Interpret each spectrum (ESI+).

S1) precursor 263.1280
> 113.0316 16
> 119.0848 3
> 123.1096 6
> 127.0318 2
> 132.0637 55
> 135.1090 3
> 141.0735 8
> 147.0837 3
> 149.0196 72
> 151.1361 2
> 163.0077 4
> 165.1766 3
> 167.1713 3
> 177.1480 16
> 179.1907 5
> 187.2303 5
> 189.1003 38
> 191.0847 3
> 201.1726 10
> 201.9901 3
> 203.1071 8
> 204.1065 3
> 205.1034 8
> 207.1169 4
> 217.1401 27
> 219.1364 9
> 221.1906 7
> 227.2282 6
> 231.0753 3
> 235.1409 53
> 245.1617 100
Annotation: The ion is C15H19O4+. A better scan would help confirm this. Much of the strong signal is not assigned to this ion. tR 411 s.

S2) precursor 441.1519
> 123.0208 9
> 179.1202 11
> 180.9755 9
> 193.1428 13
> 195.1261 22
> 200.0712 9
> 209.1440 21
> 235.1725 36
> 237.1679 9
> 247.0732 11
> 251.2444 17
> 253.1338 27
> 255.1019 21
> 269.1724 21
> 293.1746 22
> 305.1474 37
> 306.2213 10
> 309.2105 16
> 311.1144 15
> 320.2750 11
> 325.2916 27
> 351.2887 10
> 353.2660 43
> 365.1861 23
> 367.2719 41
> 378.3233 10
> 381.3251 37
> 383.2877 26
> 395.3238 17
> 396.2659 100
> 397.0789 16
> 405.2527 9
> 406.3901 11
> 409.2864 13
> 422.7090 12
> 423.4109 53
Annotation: Tentative composition C22H26NaO8+. A better scan would help confirm this. Much of the strong signal is not assigned to this ion. tR 375 s.

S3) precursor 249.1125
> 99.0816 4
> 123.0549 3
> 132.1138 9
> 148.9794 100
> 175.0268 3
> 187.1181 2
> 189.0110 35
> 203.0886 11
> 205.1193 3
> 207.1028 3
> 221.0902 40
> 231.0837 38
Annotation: The ion is C14H17O4+. A better scan would help confirm this. Much of the strong signal is not assigned to this ion. tR 352 s.

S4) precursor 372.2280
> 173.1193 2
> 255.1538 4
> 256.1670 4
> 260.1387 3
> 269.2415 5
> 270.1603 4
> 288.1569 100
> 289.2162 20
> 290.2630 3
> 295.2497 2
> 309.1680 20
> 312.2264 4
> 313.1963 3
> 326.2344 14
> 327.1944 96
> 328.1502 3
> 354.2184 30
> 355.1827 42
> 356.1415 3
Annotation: Tentative composition C21H30N3O3+. A better scan would help confirm this. tR 392 s.

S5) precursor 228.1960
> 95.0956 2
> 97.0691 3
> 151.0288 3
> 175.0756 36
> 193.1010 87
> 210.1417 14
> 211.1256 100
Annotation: Tentative composition C13H26NO2+. A better scan would help confirm this. Much of the strong signal is not assigned to this ion. tR 414 s.

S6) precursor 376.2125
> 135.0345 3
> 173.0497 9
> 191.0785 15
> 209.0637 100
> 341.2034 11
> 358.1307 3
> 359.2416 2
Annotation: The ion is C21H30NO5+. A better scan would help confirm this. Much of the strong signal is not assigned to this ion. tR 389 s.

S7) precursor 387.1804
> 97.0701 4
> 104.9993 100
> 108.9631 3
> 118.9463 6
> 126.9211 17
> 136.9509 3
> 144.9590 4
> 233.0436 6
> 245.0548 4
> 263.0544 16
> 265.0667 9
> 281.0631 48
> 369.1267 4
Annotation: Tentative composition C22H27O6+. This ion alone may not settle the call. Much of the strong signal is not assigned to this ion. tR 415 s.

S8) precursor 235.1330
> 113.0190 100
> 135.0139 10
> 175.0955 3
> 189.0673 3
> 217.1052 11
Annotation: Tentative composition C14H19O3+. Much of the strong signal is not assigned to this ion. tR 422 s.

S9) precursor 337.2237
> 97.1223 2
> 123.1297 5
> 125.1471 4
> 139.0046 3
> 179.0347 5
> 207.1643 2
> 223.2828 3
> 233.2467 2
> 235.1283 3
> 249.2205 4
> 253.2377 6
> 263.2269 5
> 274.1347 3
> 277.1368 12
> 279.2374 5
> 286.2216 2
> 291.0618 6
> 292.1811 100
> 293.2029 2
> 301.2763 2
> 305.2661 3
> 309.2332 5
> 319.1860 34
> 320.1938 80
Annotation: Tentative composition C17H29N4O3+. A better scan would help confirm this. tR 361 s.

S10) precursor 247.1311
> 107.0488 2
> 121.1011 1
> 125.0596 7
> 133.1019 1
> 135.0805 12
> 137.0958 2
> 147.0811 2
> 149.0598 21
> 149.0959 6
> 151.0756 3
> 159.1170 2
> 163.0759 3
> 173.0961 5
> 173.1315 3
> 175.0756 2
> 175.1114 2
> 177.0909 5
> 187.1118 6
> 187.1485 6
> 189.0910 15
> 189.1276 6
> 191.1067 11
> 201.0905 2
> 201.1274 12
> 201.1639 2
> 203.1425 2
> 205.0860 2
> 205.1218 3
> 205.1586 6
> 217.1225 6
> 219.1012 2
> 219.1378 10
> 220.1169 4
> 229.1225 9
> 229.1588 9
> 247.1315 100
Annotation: Tentative composition C15H19O3+. tR 364 s.
Assigned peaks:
107.0488 C7H7O+
121.1011 C9H13+
125.0596 C7H9O2+
133.1019 C10H13+
135.0805 C9H11O+
137.0958 C9H13O+
147.0811 C10H11O+
149.0598 C9H9O2+ loss of C6H10O
149.0959 C10H13O+ loss of C5H6O2
151.0756 C9H11O2+ loss of C6H8O
159.1170 C12H15+ loss of C3H4O3
163.0759 C10H11O2+ loss of C5H8O
173.0961 C12H13O+ loss of C3H6O2
173.1315 C13H17+ loss of C2H2O3
175.0756 C11H11O2+ loss of C4H8O
175.1114 C12H15O+ loss of C3H4O2
177.0909 C11H13O2+ loss of C4H6O
187.1118 C13H15O+ loss of C2H4O2
189.0910 C12H13O2+ loss of C3H6O
189.1276 C13H17O+ loss of C2H2O2
191.1067 C12H15O2+ loss of C3H4O
201.0905 C13H13O2+ loss of C2H6O
201.1274 C14H17O+ loss of CH2O2
203.1425 C14H19O+ loss of CO2
205.0860 C12H13O3+ loss of C3H6
205.1218 C13H17O2+ loss of C2H2O
217.1225 C14H17O2+ loss of CH2O
219.1012 C13H15O3+ loss of C2H4
219.1378 C14H19O2+ loss of CO
229.1225 C15H17O2+ loss of H2O
247.1315 C15H19O3+ precursor

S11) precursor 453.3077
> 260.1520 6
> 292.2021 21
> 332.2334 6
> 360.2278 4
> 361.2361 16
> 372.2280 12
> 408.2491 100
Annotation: Neutral losses: C2H7N to 408.2491. Formula candidates: C23H41N4O5+ 0.17. tR 379 s.

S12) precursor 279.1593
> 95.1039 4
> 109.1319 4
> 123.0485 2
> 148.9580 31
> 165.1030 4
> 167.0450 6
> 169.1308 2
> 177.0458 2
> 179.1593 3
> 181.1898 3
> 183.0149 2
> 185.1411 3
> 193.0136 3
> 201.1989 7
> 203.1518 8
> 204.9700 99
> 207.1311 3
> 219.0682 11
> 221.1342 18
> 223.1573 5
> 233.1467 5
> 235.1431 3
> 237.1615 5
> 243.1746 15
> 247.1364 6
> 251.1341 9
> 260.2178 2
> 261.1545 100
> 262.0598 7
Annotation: The ion is C16H23O4+. A better scan would help confirm this. Much of the strong signal is not assigned to this ion. tR 364 s.

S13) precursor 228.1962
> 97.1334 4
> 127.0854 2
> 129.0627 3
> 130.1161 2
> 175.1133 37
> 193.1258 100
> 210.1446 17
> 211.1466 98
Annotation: The ion is C13H26NO2+. A better scan would help confirm this. Much of the strong signal is not assigned to this ion. tR 353 s.

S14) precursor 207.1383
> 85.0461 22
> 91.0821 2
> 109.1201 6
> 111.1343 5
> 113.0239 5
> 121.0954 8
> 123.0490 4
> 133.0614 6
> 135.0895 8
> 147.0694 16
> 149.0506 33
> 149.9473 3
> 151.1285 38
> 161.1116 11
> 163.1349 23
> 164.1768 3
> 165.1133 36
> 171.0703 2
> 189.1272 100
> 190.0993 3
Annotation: Tentative composition C13H19O2+. Much of the strong signal is not assigned to this ion. tR 351 s.

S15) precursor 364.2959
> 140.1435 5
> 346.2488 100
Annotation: Tentative composition C21H38N3O2+. A better scan would help confirm this. Much of the strong signal is not assigned to this ion. tR 401 s.

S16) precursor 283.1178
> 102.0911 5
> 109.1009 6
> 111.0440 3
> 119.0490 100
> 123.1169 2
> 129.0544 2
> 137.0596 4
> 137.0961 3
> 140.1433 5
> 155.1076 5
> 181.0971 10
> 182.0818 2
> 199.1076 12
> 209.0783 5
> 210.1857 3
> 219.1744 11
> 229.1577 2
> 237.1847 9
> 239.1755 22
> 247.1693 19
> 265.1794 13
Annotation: Ion C14H19O6+, likely [M+H]+ of C14H18O6; structure open. tR 389 s.
Assigned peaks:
109.1009 C8H13+
119.0490 C8H7O+
137.0596 C8H9O2+
155.1076 C9H15O2+

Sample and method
Sample origin: Homo sapiens
MS platform: LTQ Orbitrap Velos
Study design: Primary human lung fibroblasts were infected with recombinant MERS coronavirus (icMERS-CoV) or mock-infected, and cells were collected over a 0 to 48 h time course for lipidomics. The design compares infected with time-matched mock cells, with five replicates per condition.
Time: 24 h
Treatment: mock infection (no virus)
Method: lipidomics LC-MS/MS, positive mode, HSS T3, LTQ Orbitrap Velos
Material: primary lung fibroblasts
Title: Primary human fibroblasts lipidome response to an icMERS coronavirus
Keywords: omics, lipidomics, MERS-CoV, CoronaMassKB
